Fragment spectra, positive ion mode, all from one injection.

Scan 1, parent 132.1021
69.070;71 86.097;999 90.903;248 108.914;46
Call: C6H14NO2+; most likely C6H13NO2 as [M+H]+. No structure assigned. Retention time: 5.5 min. Collision energy 57.
Peak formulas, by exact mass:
69.070 C5H9+ (CH5NO2 lost)
86.097 C5H12N+ (CH2O2 lost)
Possible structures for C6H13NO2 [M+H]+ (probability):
0.27 Norleucine, CCCCC(N)C(=O)O
0.08 Leucine, CC(C)CC(N)C(=O)O
0.65 something else

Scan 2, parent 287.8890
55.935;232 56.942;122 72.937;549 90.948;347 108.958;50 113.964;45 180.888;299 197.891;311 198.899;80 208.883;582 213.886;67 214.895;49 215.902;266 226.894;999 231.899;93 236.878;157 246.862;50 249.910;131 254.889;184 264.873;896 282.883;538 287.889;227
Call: Reads as inorganic or metal-containing ion. Retention time: 5.5 min. Collision energy 57.

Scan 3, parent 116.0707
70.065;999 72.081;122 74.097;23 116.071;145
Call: C5H10NO2+; most likely C5H9NO2 as [M+H]+. No structure assigned. Class: Carboxylic acids and derivatives. Retention time: 5.4 min. Collision energy 57.
Peak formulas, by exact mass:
70.065 C4H8N+ (CH2O2 lost)
72.081 C4H10N+ (CO2 lost)
116.071 C5H10NO2+ precursor
Possible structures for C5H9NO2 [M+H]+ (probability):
0.32 Proline, O=C(O)C1CCCN1
0.68 something else

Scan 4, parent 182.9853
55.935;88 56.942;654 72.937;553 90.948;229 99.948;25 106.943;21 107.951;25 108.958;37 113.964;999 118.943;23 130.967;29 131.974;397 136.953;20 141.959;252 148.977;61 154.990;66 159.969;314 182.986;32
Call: Reads as inorganic or metal-containing ion. Retention time: 5.5 min. Collision energy 57.

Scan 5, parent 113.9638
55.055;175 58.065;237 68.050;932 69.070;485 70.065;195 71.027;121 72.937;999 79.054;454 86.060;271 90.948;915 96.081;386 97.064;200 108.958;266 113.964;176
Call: Reads as iron adduct ion (FeC2H4NO+). Retention time: 5.4 min. Collision energy 57.

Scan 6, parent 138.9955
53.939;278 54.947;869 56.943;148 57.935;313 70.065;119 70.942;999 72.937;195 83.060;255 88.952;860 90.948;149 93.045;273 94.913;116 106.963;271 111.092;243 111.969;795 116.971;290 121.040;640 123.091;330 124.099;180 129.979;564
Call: Reads as inorganic or metal-containing ion. Retention time: 5.5 min. Collision energy 57.

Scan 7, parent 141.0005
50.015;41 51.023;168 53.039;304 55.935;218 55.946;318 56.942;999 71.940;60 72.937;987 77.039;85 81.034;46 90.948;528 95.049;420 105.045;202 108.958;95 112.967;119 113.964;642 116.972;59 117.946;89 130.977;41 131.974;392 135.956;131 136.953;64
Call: Reads as inorganic or metal-containing ion. Retention time: 5.4 min. Collision energy 57.

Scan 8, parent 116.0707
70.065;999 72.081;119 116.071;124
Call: C5H10NO2+; most likely C5H9NO2 as [M+H]+. No structure assigned. Retention time: 5.5 min. Collision energy 57.
Peak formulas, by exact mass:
70.065 C4H8N+ (CH2O2 lost)
72.081 C4H10N+ (CO2 lost)
116.071 C5H10NO2+ precursor
Possible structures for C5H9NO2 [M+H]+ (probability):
0.32 Proline, O=C(O)C1CCCN1
0.68 something else

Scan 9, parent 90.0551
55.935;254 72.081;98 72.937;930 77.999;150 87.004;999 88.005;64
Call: Composition C3H8NO2+; not identified further. Much of the strong signal is not assigned to this ion. Retention time: 5.5 min. Collision energy 57.

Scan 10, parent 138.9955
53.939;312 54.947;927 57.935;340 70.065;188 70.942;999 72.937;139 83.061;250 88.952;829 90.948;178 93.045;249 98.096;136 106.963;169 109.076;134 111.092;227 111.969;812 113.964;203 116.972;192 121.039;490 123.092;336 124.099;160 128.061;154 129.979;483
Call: Reads as inorganic or metal-containing ion. Retention time: 5.5 min. Collision energy 57.

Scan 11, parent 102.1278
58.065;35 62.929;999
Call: Best ion formula, uncertain: C6H16N+. Much of the strong signal is not assigned to this ion. Retention time: 5.5 min. Collision energy 57.

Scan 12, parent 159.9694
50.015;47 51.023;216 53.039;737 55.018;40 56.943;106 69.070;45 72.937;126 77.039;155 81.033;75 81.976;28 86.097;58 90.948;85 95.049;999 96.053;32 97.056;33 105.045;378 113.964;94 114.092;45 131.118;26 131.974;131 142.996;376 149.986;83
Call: Neutral losses: CO to 131.974. Retention time: 5.5 min. Collision energy 57.

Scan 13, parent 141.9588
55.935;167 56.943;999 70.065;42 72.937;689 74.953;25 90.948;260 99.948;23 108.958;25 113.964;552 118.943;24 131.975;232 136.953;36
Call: Reads as inorganic or metal-containing ion. Retention time: 5.5 min. Collision energy 57.

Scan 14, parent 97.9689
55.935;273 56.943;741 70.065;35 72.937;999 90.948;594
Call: Reads as inorganic or metal-containing ion. Retention time: 5.5 min. Collision energy 57.

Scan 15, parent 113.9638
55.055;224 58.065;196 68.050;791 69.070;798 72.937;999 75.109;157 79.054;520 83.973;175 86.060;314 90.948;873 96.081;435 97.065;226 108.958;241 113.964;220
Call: Reads as iron adduct ion (FeC2H4NO+). Retention time: 5.5 min. Collision energy 57.

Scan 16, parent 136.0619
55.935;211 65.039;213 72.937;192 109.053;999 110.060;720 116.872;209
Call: Best ion formula, uncertain: C5H6N5+. A better scan would help confirm this. Much of the strong signal is not assigned to this ion. Retention time: 5.4 min. Collision energy 57.

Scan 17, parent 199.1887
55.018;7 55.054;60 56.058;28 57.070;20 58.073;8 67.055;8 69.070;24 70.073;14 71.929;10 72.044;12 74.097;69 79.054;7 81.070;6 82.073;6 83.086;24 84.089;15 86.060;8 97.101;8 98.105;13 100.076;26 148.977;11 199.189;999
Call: Small ions: 74.097 C4H12N+. Retention time: 5.5 min. Collision energy 57.

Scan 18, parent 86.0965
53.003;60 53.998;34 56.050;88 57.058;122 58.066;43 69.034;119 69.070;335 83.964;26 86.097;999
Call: C5H12N+; most likely C5H11N as [M+H]+. No structure assigned. Retention time: 5.5 min. Collision energy 57.
Peak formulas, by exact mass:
56.050 C3H6N+ (C2H6 lost)
58.066 C3H8N+ (C2H4 lost)
69.070 C5H9+ (NH3 lost)
86.097 C5H12N+ precursor
Possible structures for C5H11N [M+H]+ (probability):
0.07 pentan-2-imine, CCCC(C)=N
0.07 Piperidine, C1CCNCC1
0.86 something else

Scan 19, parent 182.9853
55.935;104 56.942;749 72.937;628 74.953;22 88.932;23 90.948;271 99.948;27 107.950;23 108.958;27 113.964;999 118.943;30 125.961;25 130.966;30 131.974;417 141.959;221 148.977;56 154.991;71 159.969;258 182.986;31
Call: Reads as inorganic or metal-containing ion. Retention time: 5.4 min. Collision energy 57.

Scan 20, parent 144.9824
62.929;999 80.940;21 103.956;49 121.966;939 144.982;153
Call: Reads as inorganic or metal-containing ion. Retention time: 5.5 min. Collision energy 57.

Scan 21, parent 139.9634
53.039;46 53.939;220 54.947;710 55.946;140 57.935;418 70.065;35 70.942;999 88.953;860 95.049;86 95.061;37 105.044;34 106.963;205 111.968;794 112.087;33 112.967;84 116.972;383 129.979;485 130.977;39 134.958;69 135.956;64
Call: Reads as inorganic or metal-containing ion. Retention time: 5.5 min. Collision energy 57.

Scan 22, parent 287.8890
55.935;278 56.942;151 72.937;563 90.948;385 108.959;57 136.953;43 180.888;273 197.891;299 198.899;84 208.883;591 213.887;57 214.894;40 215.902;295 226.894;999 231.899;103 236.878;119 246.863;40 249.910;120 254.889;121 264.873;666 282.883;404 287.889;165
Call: Reads as inorganic or metal-containing ion. Retention time: 5.4 min. Collision energy 57.

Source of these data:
Organism listed for the study: Eggerthella lenta
Mass spectrometer: Thermo Q Exactive HF hybrid Orbitrap
This injection: strain: 2243; arg group: HR; material: Bacterial culture supernatant
Data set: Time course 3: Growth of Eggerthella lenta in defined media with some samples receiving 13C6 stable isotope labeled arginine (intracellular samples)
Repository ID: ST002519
